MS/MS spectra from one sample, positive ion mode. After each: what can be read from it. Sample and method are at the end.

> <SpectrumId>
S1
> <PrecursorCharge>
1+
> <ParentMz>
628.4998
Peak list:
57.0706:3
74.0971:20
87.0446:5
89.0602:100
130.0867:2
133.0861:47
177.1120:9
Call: Ion formula probably C32H70NO10+. Class: Organooxygen compounds. RT = 648 s.
Assigned peaks: 87.0446 = C4H7O2+; 89.0602 = C4H9O2+; 133.0861 = C6H13O3+; 177.1120 = C8H17O4+

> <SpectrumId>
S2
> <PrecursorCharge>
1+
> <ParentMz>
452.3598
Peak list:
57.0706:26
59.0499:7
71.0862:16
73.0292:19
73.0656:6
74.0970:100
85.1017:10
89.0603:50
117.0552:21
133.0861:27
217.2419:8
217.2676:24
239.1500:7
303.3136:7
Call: Ion formula probably C23H50NO7+. RT = 648 s.
Assigned peaks: 57.0706 = C4H9+; 59.0499 = C3H7O+; 71.0862 = C5H11+; 73.0292 = C3H5O2+; 73.0656 = C4H9O+; 85.1017 = C6H13+; 89.0603 = C4H9O2+; 117.0552 = C5H9O3+; 133.0861 = C6H13O3+; 239.1500 = C10H23O6+

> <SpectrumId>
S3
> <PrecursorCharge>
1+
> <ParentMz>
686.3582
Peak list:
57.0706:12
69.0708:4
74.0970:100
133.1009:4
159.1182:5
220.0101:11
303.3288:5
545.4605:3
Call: Ion formula probably C34H58NO9P2+. This scan alone may not settle the call. RT = 647 s.
Assigned peaks: 57.0706 = C4H9+; 159.1182 = C12H15+

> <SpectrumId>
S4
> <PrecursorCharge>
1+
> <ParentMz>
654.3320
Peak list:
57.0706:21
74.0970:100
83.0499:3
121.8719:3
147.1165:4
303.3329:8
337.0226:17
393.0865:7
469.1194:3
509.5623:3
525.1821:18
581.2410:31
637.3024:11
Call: Ion formula probably C33H54NO8P2+. This scan alone may not settle the call. RT = 646 s.
Assigned peaks: 57.0706 = C4H9+; 393.0865 = C15H23O8P2+; 525.1821 = C25H35O8P2+ (loss of C8H19N)

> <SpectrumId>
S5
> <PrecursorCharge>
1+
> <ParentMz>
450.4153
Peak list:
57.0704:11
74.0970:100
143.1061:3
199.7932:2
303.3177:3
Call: By mass alone: 74.0970 C4H12N+, 57.0704 C4H9+. RT = 665 s

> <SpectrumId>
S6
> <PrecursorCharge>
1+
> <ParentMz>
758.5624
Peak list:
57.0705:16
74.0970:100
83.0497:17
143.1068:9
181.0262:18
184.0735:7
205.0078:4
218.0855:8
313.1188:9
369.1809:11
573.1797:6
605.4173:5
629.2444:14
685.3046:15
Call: Ion formula probably C38H80NO13+. Another ion of the same compound would help confirm this. RT = 651 s.
Assigned peaks: 57.0705 = C4H9+; 74.0970 = C4H12N+; 83.0497 = C5H7O+; 143.1068 = C8H15O2+

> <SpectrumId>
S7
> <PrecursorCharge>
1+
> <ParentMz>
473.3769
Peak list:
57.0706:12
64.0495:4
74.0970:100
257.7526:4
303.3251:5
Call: By mass alone: 74.0970 C4H12N+. Tentative formulas, best first: C26H53N2O3S+ (score 0.09, explains 50%). RT = 668 s

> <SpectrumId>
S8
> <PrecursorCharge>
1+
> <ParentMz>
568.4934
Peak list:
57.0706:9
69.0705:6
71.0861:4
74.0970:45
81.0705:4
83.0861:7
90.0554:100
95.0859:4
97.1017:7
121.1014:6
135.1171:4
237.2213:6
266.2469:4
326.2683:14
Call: [M+H]+ of C34H65NO5; a weak lead is CC(C)CCCCCCCCCCCC(=O)OC(CCCCCCCCCCCC(C)C)CC(=O)NCC(=O)O or something close to it. Class: Carboxylic acids and derivatives. RT = 665 s.
Assigned peaks: 57.0706 = C4H9+; 69.0705 = C5H9+; 74.0970 = C4H12N+; 81.0705 = C6H9+; 83.0861 = C6H11+; 90.0554 = C3H8NO2+; 95.0859 = C7H11+; 97.1017 = C7H13+; 121.1014 = C9H13+; 237.2213 = C16H29O+

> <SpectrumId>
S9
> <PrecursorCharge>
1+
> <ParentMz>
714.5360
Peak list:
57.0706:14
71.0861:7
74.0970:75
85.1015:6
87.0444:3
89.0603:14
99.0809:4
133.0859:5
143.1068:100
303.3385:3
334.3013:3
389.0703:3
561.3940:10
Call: Ion formula C36H76NO12+; adduct and structure open. This scan alone may not settle the call. RT = 652 s.
Assigned peaks: 57.0706 = C4H9+; 71.0861 = C5H11+; 85.1015 = C6H13+; 89.0603 = C4H9O2+; 133.0859 = C6H13O3+; 143.1068 = C8H15O2+

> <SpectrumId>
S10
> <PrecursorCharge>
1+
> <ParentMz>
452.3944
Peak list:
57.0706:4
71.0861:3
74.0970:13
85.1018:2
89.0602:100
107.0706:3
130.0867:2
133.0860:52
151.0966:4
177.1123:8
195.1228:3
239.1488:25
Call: [M+NH4]+ of C24H50O6; probably CCCCCCCCCCCCCCOCCOCCOCCOCCOCCO or a near isomer. Class: Organooxygen compounds. RT = 654 s.
Assigned peaks: 151.0966 = C6H15O4+; 239.1488 = C10H23O6+
Chance of each structure for C24H50O6 [M+NH4]+: CCCCCCCCCCCCCCOCCOCCOCCOCCOCCO: 74%; not listed: 26%

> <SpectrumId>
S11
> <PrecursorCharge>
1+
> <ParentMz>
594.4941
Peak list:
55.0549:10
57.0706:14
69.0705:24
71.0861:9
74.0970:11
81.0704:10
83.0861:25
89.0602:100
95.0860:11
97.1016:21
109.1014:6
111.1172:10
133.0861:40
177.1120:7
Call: [M+NH4]+ of C32H64O8; a weak lead is CCCCCCCCC=CCCCCCCCCOCCOCCOCCOCCOCCOCCOCCO or something close to it. Class: Organooxygen compounds. RT = 682 s.
Assigned peaks: 55.0549 = C4H7+; 57.0706 = C4H9+; 69.0705 = C5H9+; 71.0861 = C5H11+; 81.0704 = C6H9+; 83.0861 = C6H11+; 95.0860 = C7H11+; 97.1016 = C7H13+; 109.1014 = C8H13+; 111.1172 = C8H15+
Chance of each structure for C32H64O8 [M+NH4]+: CCCCCCCCC=CCCCCCCCCOCCOCCOCCOCCOCCOCCOCCO: 61%; not listed: 39%

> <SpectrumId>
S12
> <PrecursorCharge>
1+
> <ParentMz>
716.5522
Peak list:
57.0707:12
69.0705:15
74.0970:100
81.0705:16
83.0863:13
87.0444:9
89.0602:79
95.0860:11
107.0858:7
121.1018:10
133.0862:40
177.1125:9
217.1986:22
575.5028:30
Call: Ion formula probably C36H78NO12+. This scan alone may not settle the call. RT = 649 s.
Assigned peaks: 57.0707 = C4H9+; 69.0705 = C5H9+; 81.0705 = C6H9+; 83.0863 = C6H11+; 87.0444 = C4H7O2+; 89.0602 = C4H9O2+; 95.0860 = C7H11+; 107.0858 = C8H11+; 121.1018 = C9H13+; 133.0862 = C6H13O3+; 177.1125 = C8H17O4+

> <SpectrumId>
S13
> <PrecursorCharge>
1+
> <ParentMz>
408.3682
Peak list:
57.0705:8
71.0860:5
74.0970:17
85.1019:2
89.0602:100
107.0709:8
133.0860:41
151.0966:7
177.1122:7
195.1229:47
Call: [M+NH4]+ of C22H46O5; a weak lead is 2-[2-[2-(2-tetradecoxyethoxy)ethoxy]ethoxy]ethanol, CCCCCCCCCCCCCCOCCOCCOCCOCCO or something close to it. Class: Organooxygen compounds. RT = 652 s.
Assigned peaks: 57.0705 = C4H9+; 71.0860 = C5H11+; 107.0709 = C4H11O3+; 151.0966 = C6H15O4+; 195.1229 = C8H19O5+
Chance of each structure for C22H46O5 [M+NH4]+: 2-[2-[2-(2-tetradecoxyethoxy)ethoxy]ethoxy]ethanol, CCCCCCCCCCCCCCOCCOCCOCCOCCO: 64%; not listed: 36%

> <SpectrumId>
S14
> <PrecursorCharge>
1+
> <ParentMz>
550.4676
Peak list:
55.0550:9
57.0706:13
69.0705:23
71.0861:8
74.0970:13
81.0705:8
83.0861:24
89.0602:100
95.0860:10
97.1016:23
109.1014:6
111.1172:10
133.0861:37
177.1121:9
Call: [M+NH4]+ of C30H60O7; a weak lead is CCCCCCCCC=CCCCCCCCCOCCOCCOCCOCCOCCOCCO or something close to it. Class: Organooxygen compounds. RT = 683 s.
Assigned peaks: 55.0550 = C4H7+; 57.0706 = C4H9+; 69.0705 = C5H9+; 71.0861 = C5H11+; 81.0705 = C6H9+; 83.0861 = C6H11+; 95.0860 = C7H11+; 97.1016 = C7H13+; 109.1014 = C8H13+; 111.1172 = C8H15+
Chance of each structure for C30H60O7 [M+NH4]+: CCCCCCCCC=CCCCCCCCCOCCOCCOCCOCCOCCOCCO: 63%; not listed: 37%

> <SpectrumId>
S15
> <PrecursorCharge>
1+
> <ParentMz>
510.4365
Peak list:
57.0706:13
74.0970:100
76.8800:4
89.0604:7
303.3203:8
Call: Ion formula probably C27H60NO7+. This scan alone may not settle the call. RT = 669 s.
Assigned peaks: 57.0706 = C4H9+

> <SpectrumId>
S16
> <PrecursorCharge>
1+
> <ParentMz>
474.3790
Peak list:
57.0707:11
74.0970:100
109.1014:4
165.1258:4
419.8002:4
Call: Tentative formulas, best first: C26H52NO6+ (score 0.63, explains 62%). Under C26H52NO6+: assigned ions: 74.0970 C4H12N+, 57.0707 C4H9+. RT = 645 s

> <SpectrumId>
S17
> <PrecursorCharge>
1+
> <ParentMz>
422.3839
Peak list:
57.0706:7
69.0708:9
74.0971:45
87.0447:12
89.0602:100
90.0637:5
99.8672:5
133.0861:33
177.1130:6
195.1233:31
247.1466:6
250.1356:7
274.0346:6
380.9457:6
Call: Ion formula probably C23H52NO5+. Class: Organooxygen compounds. RT = 640 s.
Assigned peaks: 57.0706 = C4H9+; 69.0708 = C5H9+; 87.0447 = C4H7O2+; 195.1233 = C8H19O5+

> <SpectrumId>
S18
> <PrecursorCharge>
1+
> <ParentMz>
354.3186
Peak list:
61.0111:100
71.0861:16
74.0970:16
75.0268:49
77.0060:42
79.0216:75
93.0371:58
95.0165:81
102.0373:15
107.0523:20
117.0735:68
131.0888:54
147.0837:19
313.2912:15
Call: By mass alone: 74.0970 C4H12N+, 71.0861 C5H11+. RT = 681 s

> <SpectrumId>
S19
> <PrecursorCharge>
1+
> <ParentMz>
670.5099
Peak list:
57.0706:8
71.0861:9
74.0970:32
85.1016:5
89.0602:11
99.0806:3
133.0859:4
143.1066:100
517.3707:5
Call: Ion formula probably C34H72NO11+. RT = 654 s.
Assigned peaks: 57.0706 = C4H9+; 71.0861 = C5H11+; 85.1016 = C6H13+; 89.0602 = C4H9O2+; 143.1066 = C8H15O2+

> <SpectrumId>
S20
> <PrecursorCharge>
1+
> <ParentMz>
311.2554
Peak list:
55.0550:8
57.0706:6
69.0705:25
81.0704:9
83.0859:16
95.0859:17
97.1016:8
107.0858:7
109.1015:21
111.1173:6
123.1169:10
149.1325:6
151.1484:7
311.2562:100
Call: Ion C17H36NaO3+, likely [M+Na]+ of C17H36O3; structure open. Another ion of the same compound would help confirm this. RT = 641 s.
Assigned peaks: 55.0550 = C4H7+; 57.0706 = C4H9+; 69.0705 = C5H9+; 81.0704 = C6H9+; 83.0859 = C6H11+; 95.0859 = C7H11+; 97.1016 = C7H13+; 107.0858 = C8H11+; 109.1015 = C8H13+; 111.1173 = C8H15+; 123.1169 = C9H15+ (loss of C8H21NaO3); 149.1325 = C11H17+ (loss of C6H19NaO3); 151.1484 = C11H19+ (loss of C6H17NaO3); 311.2562 = C17H36NaO3+ (precursor)

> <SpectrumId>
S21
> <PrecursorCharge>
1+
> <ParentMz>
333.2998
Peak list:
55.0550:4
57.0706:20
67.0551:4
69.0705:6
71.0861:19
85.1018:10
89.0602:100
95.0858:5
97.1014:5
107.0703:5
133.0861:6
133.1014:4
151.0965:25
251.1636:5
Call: [M+H]+ of C19H40O4; a weak lead is 2-[2-(2-tridecoxyethoxy)ethoxy]ethanol, CCCCCCCCCCCCCOCCOCCOCCO or something close to it. Class: Organooxygen compounds. RT = 641 s.
Assigned peaks: 57.0706 = C4H9+; 69.0705 = C5H9+; 71.0861 = C5H11+; 85.1018 = C6H13+; 95.0858 = C7H11+; 97.1014 = C7H13+; 107.0703 = C4H11O3+; 133.1014 = C10H13+; 151.0965 = C6H15O4+ (loss of C13H26)
Chance of each structure for C19H40O4 [M+H]+: 2-[2-(2-tridecoxyethoxy)ethoxy]ethanol, CCCCCCCCCCCCCOCCOCCOCCO: 62%; 2-[2-[2-(11-methyldodecoxy)ethoxy]ethoxy]ethanol, CC(C)CCCCCCCCCCOCCOCCOCCO: 4%; not listed: 34%

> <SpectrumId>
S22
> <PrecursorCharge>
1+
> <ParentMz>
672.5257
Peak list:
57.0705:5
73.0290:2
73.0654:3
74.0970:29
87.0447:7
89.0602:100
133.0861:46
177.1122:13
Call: Ion formula probably C34H74NO11+. Class: Organooxygen compounds. RT = 647 s.
Assigned peaks: 57.0705 = C4H9+; 87.0447 = C4H7O2+; 89.0602 = C4H9O2+; 133.0861 = C6H13O3+; 177.1122 = C8H17O4+

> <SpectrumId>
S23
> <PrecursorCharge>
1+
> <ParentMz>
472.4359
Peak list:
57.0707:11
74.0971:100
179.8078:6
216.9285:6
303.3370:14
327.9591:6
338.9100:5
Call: Ion formula C28H58NO4+; adduct and structure open. This scan alone may not settle the call. RT = 669 s.
Assigned peaks: 57.0707 = C4H9+; 74.0971 = C4H12N+

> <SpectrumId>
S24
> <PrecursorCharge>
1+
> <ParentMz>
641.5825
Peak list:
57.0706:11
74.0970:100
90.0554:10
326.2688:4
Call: By mass alone: 90.0554 C3H8NO2+, 74.0970 C4H12N+. Tentative formulas, best first: C38H77N2O5+ (score 0.46, explains 75%). RT = 669 s

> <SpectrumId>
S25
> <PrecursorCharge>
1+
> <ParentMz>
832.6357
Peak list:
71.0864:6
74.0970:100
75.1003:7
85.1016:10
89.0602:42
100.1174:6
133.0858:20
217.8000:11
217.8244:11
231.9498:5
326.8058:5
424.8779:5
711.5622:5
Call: Ion formula probably C42H90NO14+. RT = 676 s.
Assigned peaks: 71.0864 = C5H11+; 85.1016 = C6H13+; 89.0602 = C4H9O2+; 133.0858 = C6H13O3+; 711.5622 = C38H79O11+ (loss of C4H11NO3)

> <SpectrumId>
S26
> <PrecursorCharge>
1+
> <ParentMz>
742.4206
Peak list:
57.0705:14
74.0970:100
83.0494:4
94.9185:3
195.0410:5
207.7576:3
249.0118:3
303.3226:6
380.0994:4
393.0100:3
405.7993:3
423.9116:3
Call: By mass alone: 74.0970 C4H12N+, 57.0705 C4H9+. RT = 653 s

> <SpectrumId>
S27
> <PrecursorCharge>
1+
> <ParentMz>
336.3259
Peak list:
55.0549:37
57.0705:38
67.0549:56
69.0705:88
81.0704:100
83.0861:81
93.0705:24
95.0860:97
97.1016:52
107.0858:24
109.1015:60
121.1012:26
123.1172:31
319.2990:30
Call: A weak lead: FA 22:2 amide, C22H41NO, [M+H]+. RT = 651 s.
Assigned peaks: 55.0549 = C4H7+; 57.0705 = C4H9+; 67.0549 = C5H7+; 69.0705 = C5H9+; 81.0704 = C6H9+; 83.0861 = C6H11+; 93.0705 = C7H9+; 95.0860 = C7H11+; 97.1016 = C7H13+; 107.0858 = C8H11+; 109.1015 = C8H13+; 121.1012 = C9H13+; 123.1172 = C9H15+

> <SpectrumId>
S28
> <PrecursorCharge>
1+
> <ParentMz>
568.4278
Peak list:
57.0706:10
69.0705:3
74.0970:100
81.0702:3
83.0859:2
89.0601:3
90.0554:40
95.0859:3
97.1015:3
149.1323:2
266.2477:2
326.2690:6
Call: By mass alone: 90.0554 C3H8NO2+, 74.0970 C4H12N+. RT = 655 s

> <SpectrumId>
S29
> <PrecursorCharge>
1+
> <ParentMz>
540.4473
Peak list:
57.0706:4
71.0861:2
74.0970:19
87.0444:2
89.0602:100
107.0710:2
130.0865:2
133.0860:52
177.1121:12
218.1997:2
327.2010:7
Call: [M+NH4]+ of C28H58O8; a weak lead is CCCCCCCCCCCCCCOCCOCCOCCOCCOCCOCCOCCO or something close to it. Class: Organooxygen compounds. RT = 649 s.
Assigned peaks: 57.0706 = C4H9+
Chance of each structure for C28H58O8 [M+NH4]+: CCCCCCCCCCCCCCOCCOCCOCCOCCOCCOCCOCCO: 59%; not listed: 41%

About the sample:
Source given for the study: environmental samples
Instrument: Q Exactive HF
Preparation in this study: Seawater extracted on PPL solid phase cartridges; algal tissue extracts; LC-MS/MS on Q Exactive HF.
Material: seawater dissolved organic matter
Extract: PPL solid phase extraction
Water position: Mid_water
Setting: kelp forest site 1
Data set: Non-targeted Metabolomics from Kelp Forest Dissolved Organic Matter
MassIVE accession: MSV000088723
